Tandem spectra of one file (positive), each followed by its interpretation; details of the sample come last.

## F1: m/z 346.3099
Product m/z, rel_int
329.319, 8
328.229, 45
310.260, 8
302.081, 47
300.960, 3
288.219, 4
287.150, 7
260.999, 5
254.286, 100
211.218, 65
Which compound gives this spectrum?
Best ion formula, uncertain: C23H40NO+. Retention 296 s.

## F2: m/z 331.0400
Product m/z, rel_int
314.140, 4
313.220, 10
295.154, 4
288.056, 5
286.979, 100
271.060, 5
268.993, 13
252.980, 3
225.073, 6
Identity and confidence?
Candidate ion formulas, none certain: C11H11N2O10+ 0.22. Retention 187 s.

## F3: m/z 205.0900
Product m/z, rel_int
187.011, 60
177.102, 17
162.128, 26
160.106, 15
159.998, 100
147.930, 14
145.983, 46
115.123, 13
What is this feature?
No annotation. Retention 1965 s.

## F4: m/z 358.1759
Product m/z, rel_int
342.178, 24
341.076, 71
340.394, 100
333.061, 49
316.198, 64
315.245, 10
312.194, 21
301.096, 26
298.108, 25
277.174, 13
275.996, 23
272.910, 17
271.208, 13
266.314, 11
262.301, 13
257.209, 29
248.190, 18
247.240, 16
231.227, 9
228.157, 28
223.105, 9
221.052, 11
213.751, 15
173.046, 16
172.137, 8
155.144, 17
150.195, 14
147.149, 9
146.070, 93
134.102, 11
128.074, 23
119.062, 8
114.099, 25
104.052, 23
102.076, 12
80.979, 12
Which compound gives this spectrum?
Small ions: 155.144 C10H19O+, 147.149 C7H19N2O+. Retention 207 s.

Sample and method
Organism or sample type: Homo sapiens
Mass spectrometer: LTQ Velos ETD
Preparation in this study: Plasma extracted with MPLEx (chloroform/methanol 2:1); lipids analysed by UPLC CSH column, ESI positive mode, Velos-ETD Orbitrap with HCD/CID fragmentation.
Method: LC-MS/MS lipidomics, positive mode
Material: blood plasma
Clinical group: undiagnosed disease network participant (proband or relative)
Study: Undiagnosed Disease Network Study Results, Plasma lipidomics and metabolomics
